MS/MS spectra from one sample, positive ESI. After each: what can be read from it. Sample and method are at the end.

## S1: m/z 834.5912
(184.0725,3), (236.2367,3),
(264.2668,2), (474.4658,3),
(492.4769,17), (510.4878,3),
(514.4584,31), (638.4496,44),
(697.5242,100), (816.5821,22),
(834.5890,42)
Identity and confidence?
C44H84NO13+; most likely C44H83NO13 as [M+H]+. No structure assigned. Class: Sphingolipids. Estimated probability 0.70. It comes off at 312 s.
Peak assignments: 492.4769 C32H62NO2+; 638.4496 C32H64NO11+ (loss of C12H20O2); 697.5242 C40H73O9+ (loss of C4H11NO4); 816.5821 C44H82NO12+ (loss of H2O); 834.5890 precursor

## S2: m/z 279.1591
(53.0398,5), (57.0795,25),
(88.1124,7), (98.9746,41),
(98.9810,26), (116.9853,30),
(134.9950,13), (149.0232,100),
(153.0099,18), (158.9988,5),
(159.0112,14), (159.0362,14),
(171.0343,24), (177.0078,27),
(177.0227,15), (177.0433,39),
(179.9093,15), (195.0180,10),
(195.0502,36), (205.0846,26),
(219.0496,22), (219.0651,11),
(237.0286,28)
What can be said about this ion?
C16H23O4+; most likely C16H22O4 as [M+H]+. No structure assigned. Some main peaks are unassigned, so the spectrum may be mixed. It comes off at 309 s.

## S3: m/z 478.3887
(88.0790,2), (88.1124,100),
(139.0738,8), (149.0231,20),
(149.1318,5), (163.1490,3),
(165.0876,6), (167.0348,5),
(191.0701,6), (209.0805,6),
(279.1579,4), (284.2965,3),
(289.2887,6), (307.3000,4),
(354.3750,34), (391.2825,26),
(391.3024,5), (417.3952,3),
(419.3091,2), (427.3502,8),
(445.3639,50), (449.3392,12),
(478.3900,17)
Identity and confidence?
Best ion formula, uncertain: C29H52NO4+. Estimated probability 0.80. It comes off at 305 s.
Peak assignments: 88.1124 C5H14N+; 149.0231 C8H5O3+; 149.1318 C11H17+; 167.0348 C8H7O4+; 191.0701 C11H11O3+; 209.0805 C11H13O4+; 279.1579 C16H23O4+ (loss of C13H29N); 289.2887 C21H37+ (loss of C8H15NO4); 354.3750 C23H48NO+ (loss of C6H4O3); 391.2825 C24H39O4+ (loss of C5H13N); 478.3900 precursor

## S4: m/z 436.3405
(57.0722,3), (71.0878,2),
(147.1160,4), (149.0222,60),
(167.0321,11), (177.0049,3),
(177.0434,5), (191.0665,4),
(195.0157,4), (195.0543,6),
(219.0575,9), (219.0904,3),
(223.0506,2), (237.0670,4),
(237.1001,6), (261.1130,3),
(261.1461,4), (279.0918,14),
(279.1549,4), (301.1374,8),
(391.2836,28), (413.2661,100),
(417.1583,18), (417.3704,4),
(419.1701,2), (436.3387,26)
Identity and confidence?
Ion formula C26H46NO4+; adduct and structure open. A better scan would help confirm this. Some main peaks are unassigned, so the spectrum may be mixed. It comes off at 309 s.

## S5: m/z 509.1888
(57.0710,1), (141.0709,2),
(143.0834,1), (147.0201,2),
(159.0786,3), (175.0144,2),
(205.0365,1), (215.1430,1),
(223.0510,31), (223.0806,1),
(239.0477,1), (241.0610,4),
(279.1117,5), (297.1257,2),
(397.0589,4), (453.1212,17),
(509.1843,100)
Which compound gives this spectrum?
Reads as metal adduct ion. Estimated probability 0.66. It comes off at 285 s.

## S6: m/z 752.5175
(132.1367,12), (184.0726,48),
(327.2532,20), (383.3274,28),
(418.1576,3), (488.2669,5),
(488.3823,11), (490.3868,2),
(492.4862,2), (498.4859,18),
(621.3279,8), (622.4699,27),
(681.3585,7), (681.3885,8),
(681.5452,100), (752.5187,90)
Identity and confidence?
Best ion formula, uncertain: C42H75NO8P+. A better scan would help confirm this. It comes off at 315 s.

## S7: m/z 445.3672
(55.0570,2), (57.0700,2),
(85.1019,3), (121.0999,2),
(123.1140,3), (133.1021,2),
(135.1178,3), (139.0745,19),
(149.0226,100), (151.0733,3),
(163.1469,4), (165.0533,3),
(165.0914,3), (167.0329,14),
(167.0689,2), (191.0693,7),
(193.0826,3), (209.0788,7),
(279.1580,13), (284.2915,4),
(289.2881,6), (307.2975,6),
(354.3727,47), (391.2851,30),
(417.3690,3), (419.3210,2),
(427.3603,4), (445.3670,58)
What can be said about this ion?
Best ion formula, uncertain: C29H49O3+. Estimated probability 0.66. It comes off at 304 s.
Peak assignments: 139.0745 C8H11O2+; 149.0226 C8H5O3+; 163.1469 C12H19+; 191.0693 C11H11O3+; 289.2881 C21H37+ (loss of C8H12O3); 307.2975 C21H39O+ (loss of C8H10O2); 445.3670 precursor

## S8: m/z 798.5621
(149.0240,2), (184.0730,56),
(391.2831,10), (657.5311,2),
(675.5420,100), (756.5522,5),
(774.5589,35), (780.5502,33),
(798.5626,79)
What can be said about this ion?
Ion formula C44H81NO9P+; adduct and structure open. It comes off at 311 s.

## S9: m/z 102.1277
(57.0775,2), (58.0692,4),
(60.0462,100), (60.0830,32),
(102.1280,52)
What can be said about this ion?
Best ion formula, uncertain: C6H16N+. Some main peaks are unassigned, so the spectrum may be mixed. It comes off at 304 s.

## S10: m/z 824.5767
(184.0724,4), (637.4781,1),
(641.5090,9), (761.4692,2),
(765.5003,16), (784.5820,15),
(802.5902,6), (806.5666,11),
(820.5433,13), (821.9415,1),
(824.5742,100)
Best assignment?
A weak lead: PC 38:5;O, C46H82NO9P, [M+H]+. Another ion of the same compound would help confirm this. Estimated probability 0.62. It comes off at 316 s.
Peak assignments: 184.0724 C5H15NO4P+; 637.4781 C34H70O8P+ (loss of C12H13NO); 765.5003 C43H74O9P+ (loss of C3H9N); 806.5666 C46H81NO8P+ (loss of H2O); 824.5742 precursor

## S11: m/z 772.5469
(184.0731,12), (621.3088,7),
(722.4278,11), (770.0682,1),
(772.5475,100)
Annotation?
Probably PC 34:3;O, C42H78NO9P, as [M+H]+. It comes off at 287 s.

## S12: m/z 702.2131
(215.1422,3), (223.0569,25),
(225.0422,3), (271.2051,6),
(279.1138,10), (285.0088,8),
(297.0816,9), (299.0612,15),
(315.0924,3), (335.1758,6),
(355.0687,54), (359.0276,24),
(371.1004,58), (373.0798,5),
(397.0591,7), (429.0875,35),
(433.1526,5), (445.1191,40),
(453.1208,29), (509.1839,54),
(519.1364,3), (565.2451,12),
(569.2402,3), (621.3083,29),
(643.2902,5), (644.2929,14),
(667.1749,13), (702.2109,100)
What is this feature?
Reads as siloxane background ion. A better scan would help confirm this. Estimated probability 0.93. It comes off at 289 s.

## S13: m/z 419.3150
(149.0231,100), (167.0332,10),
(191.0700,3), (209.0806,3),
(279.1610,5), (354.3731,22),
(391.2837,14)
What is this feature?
Best ion formula, uncertain: C26H43O4+. Class: Benzene and substituted derivatives. Estimated probability 0.81. It comes off at 304 s.
Peak assignments: 149.0231 C8H5O3+; 167.0332 C8H7O4+; 279.1610 C16H23O4+ (loss of C10H20); 391.2837 C24H39O4+ (loss of C2H4)
Structure candidates for C26H42O4 [M+H]+, most likely first: Octyl decyl phthalate, CCCCCCCCCCOC(=O)c1ccccc1C(=O)OCCCCCCCC: 11%; Diisononyl phthalate, CC(C)CCCCCCOC(=O)c1ccccc1C(=O)OCCCCCCC(C)C: 6%; Dinonyl phthalate, CCCCCCCCCOC(=O)c1ccccc1C(=O)OCCCCCCCCC: 5%; 2-O-decan-2-yl 1-O-octyl benzene-1,2-dicarboxylate, CCCCCCCCOC(=O)c1ccccc1C(=O)OC(C)CCCCCCCC: 4%; 1-O-heptyl 2-O-(9-methyldecyl) benzene-1,2-dicarboxylate, CCCCCCCOC(=O)c1ccccc1C(=O)OCCCCCCCCC(C)C: 4%; none of these: 70%

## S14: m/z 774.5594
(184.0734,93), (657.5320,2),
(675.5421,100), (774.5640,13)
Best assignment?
Best ion formula, uncertain: C42H81NO9P+. A better scan would help confirm this. It comes off at 311 s.

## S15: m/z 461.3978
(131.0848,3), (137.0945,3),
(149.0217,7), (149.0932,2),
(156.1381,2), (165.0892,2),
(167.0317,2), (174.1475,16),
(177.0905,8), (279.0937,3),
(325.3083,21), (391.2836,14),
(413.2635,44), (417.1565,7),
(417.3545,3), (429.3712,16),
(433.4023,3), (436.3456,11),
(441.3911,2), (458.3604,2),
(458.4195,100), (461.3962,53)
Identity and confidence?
Best ion formula, uncertain: C30H53O3+. A better scan would help confirm this. Some main peaks are unassigned, so the spectrum may be mixed. It comes off at 310 s.

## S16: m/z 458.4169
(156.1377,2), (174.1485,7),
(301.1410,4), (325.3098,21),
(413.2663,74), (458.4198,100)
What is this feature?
Best ion formula, uncertain: C27H56NO4+. It comes off at 299 s.

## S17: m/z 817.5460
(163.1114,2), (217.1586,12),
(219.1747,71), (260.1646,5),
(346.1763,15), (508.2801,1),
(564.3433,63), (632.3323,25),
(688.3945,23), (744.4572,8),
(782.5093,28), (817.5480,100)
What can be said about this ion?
C48H73N4O7+; most likely C48H69N3O7 as [M+NH4]+. No structure assigned. Estimated probability 0.74. It comes off at 319 s.
Peak assignments: 217.1586 C15H21O+; 219.1747 C15H23O+; 260.1646 C16H22NO2+; 346.1763 C18H24N3O4+; 564.3433 C33H46N3O5+; 632.3323 C36H46N3O7+ (loss of C12H27N); 688.3945 C40H54N3O7+ (loss of C8H19N); 744.4572 C44H62N3O7+ (loss of C4H11N); 782.5093 C48H68N3O6+ (loss of H2O + NH3); 817.5480 precursor
Structure candidates for C48H69N3O7 [M+NH4]+, most likely first: CC(C)(C)c1cc(Cn2c(=O)n(Cc3cc(C(C)(C)C)c(O)c(C(C)(C)C)c3)c(=O)n(C(O)c3cc(C(C)(C)C)c(O)c(C(C)(C)C)c3)c2=O)cc(C(C)(C)C)c1O (in silico): 12%; CC(C)(C)c1cc(Cn2c(=O)n(Cc3cc(C(C)(C)C)c(O)c(C(C)(C)C)c3)c(=O)n(Cc3cc(C(C)(C)C)c(O)c(C(C)(C)CO)c3)c2=O)cc(C(C)(C)C)c1O (in silico): 4%; none of these: 84%

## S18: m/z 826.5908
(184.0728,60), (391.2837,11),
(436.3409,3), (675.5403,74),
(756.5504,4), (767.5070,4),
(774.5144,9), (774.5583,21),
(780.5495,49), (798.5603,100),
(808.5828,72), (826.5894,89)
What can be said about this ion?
Losses from the precursor: H2O to 808.5828, C2H4 to 798.5603, C2H6O to 780.5495. It comes off at 311 s.

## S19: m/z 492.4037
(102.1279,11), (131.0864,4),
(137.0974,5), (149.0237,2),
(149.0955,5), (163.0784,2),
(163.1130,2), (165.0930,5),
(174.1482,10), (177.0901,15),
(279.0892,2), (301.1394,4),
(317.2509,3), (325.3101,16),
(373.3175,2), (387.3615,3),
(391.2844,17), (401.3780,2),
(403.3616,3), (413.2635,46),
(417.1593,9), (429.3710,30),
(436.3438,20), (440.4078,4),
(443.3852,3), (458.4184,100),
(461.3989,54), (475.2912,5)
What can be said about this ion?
Best ion formula, uncertain: C30H54NO4+. A better scan would help confirm this. It comes off at 310 s.

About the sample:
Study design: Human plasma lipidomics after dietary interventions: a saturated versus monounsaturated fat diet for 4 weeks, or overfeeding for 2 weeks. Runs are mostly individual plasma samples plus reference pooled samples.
This injection: run type: pooled QC
Data set: Metabolomics Workbench ST000668 - GNPS - Diet manipulation on the lipidome
